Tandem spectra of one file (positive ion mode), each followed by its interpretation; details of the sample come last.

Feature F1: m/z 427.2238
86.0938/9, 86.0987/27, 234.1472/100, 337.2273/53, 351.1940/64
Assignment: Formula candidates: C24H31N2O5+ (score 0.08, explains 76%). RT 22.8 min.

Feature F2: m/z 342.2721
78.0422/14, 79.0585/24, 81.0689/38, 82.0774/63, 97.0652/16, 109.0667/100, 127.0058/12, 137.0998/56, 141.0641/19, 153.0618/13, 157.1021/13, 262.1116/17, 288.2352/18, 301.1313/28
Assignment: Best ion formula, uncertain: C20H37O4+. What was isolated is the M+1 isotope of that ion. RT 22.9 min.

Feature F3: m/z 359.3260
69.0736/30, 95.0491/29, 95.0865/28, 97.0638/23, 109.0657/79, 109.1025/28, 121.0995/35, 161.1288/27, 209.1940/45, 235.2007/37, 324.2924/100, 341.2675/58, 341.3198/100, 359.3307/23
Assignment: Composition C20H43N2O3+; not identified further. This scan alone may not settle the call. RT 22.9 min.

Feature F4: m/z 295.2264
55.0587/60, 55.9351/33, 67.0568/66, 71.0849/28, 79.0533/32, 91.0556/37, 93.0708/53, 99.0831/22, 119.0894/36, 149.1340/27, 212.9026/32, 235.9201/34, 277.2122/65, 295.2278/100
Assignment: Composition C18H31O3+; not identified further. RT 22.9 min.

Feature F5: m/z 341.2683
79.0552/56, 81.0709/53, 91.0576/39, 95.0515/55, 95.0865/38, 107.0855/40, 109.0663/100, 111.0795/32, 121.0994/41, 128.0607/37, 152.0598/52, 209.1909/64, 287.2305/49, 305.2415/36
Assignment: Composition C20H37O4+; not identified further. RT 22.9 min.

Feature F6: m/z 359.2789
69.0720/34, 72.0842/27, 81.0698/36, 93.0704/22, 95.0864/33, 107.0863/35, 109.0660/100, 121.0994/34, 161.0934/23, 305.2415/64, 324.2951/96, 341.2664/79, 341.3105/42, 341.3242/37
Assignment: Composition C20H39O5+; not identified further. RT 22.9 min.

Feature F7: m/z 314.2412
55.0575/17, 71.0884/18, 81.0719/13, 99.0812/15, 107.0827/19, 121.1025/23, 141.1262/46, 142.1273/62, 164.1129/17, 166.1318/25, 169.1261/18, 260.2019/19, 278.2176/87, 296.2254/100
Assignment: Best ion formula, uncertain: C18H33O4+. What was isolated is the M+1 isotope of that ion. RT 22.9 min.

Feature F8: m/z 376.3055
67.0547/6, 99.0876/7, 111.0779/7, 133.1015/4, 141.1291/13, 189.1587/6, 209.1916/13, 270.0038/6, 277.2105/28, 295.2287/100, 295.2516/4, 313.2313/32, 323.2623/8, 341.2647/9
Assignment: Best ion formula, uncertain: C20H42NO5+. This ion alone may not settle the call. Estimated probability 0.81. RT 22.9 min.
Peaks:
- 295.2287 C18H31O3+
- 133.1015 C10H13+
- 67.0547 C5H7+

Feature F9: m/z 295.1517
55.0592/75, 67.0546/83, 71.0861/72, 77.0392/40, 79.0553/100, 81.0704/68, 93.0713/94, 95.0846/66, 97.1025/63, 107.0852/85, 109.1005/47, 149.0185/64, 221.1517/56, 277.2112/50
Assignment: Best ion formula, uncertain: C16H23O5+. The call may need more than this one scan. RT 22.9 min.

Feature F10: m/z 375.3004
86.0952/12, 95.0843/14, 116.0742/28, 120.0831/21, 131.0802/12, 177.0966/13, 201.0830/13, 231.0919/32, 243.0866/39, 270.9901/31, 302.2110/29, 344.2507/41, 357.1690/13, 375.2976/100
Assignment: No confident match or formula. RT 22.9 min.

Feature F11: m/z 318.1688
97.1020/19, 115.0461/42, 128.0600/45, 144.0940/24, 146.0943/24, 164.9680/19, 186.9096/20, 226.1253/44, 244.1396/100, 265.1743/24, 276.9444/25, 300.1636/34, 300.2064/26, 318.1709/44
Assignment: Best ion formula, uncertain: C18H24NO4+. Much of the strong signal is not assigned to this ion. RT 23.0 min.

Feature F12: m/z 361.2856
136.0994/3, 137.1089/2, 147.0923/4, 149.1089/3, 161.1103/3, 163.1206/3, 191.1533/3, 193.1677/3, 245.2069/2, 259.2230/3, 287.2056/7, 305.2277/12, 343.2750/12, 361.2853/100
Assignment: Best ion formula, uncertain: C22H37N2O2+. This scan alone may not settle the call. RT 23.0 min.

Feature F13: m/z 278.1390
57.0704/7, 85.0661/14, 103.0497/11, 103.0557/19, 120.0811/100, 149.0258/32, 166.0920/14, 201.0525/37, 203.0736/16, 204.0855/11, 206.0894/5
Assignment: Best ion formula, uncertain: C15H20NO4+. Estimated probability 0.64. RT 23.0 min.
Chance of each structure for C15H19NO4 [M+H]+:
- 2-(5-oxohexanoylamino)-3-phenylpropanoic acid, CC(=O)CCCC(=O)NC(Cc1ccccc1)C(=O)O: 0.16
- something else: 0.84
Peaks:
- 120.0811 C8H10N+
- 85.0661 C5H9O+
- 57.0704 C4H9+

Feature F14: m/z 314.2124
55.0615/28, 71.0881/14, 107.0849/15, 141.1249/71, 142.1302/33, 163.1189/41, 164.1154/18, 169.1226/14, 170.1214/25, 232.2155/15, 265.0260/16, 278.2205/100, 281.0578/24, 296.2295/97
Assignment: Unassigned. RT 23.0 min.

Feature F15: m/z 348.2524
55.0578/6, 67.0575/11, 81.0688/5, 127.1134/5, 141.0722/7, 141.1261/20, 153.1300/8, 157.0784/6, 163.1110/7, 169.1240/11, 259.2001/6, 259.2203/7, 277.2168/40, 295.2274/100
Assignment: Formula candidates: C21H34NO3+ (score 0.70, explains 39%). The first would be C21H33NO3 as [M+H]+. Under C21H34NO3+: peaks explained: 295.2274 C18H31O3+, 277.2168 C18H29O2+, 169.1240 C10H17O2+, 163.1110 C11H15O+. RT 23.0 min.

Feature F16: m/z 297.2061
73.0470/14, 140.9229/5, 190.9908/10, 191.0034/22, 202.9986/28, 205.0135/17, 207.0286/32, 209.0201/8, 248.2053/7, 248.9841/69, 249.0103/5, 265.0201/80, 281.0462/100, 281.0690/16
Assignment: Reads as siloxane background ion. Estimated probability 0.95. RT 23.1 min.

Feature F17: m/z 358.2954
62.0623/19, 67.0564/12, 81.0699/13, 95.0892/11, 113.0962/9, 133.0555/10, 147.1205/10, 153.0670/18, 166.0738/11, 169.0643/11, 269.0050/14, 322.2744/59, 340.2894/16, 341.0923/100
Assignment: Best ion formula, uncertain: C20H40NO4+. Much of the strong signal is not assigned to this ion. RT 23.1 min.

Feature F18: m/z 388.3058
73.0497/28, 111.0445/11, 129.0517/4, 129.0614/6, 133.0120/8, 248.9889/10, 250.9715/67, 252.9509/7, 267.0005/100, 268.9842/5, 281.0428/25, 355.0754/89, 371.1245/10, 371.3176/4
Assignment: Reads as siloxane background ion. Estimated probability 0.95. RT 23.1 min.

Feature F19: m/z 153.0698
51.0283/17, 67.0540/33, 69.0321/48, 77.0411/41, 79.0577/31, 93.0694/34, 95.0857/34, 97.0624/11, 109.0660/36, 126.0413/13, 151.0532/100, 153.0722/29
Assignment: Best ion formula, uncertain: C12H9+. RT 23.1 min.

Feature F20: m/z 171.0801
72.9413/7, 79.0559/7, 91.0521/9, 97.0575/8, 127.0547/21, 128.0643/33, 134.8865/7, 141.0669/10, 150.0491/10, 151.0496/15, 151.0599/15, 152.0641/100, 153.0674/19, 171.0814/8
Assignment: Composition C12H11O+; not identified further. This scan alone may not settle the call. Much of the strong signal is not assigned to this ion. RT 23.1 min.

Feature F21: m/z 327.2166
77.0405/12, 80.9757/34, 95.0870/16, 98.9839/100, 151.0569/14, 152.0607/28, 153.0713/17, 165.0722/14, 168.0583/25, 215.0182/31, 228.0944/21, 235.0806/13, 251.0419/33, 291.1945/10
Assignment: Best ion formula, uncertain: C18H31O5+. This ion alone may not settle the call. Much of the strong signal is not assigned to this ion. RT 23.1 min.

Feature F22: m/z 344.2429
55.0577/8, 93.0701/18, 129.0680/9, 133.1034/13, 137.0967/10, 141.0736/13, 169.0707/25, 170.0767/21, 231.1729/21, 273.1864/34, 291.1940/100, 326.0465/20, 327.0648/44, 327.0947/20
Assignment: Best ion formula, uncertain: C18H34NO5+. RT 23.1 min.

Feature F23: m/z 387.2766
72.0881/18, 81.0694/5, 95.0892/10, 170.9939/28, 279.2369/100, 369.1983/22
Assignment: Best ion formula, uncertain: C21H39O6+. This scan alone may not settle the call. Much of the strong signal is not assigned to this ion. RT 23.1 min.

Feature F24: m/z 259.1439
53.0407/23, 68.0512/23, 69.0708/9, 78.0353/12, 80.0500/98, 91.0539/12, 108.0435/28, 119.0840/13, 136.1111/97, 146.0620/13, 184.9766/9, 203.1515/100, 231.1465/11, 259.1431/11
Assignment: Fragments with one fitting formula: 91.0539 C7H7+, 80.0500 C5H6N+, 69.0708 C5H9+. RT 23.2 min.

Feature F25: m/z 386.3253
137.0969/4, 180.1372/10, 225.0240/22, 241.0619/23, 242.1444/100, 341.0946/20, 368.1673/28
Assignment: Best ion formula, uncertain: C22H44NO4+. Much of the strong signal is not assigned to this ion. RT 23.2 min.

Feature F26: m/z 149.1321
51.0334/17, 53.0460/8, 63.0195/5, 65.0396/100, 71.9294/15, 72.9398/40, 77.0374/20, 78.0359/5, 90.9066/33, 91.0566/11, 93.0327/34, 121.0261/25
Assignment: Best ion formula, uncertain: C11H17+. The call may need more than this one scan. Much of the strong signal is not assigned to this ion. RT 23.2 min.

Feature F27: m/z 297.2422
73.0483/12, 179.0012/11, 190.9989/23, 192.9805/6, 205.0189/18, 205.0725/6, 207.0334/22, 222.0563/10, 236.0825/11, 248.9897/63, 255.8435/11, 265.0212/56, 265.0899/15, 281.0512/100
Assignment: Reads as siloxane background ion. Estimated probability 0.95. RT 23.2 min.

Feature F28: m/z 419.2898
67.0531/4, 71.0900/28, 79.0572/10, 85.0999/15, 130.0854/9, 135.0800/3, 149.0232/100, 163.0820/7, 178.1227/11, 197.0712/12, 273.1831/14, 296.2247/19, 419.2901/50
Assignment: Best ion formula, uncertain: C24H39N2O4+. Estimated probability 0.55. RT 23.3 min.
Peaks:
- 419.2901 C24H39N2O4+ (precursor)
- 273.1831 C13H25N2O4+
- 197.0712 C12H9N2O+
- 178.1227 C11H16NO+
- 149.0232 C8H5O3+
- 130.0854 C6H12NO2+

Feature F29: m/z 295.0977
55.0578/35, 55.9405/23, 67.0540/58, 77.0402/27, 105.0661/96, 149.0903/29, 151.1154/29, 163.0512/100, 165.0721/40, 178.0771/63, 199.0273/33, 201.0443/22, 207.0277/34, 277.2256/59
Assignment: Fragments with one fitting formula: 67.0540 C5H7+. RT 23.3 min.

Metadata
Source given for the study: vinegar
Acquired on: Agilent 5977B,  TripleTOF5600
Material: commercial vinegar
Dataset: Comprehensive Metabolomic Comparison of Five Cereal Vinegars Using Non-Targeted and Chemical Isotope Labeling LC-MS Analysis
Tags: GC-MS, LC-MS
Repository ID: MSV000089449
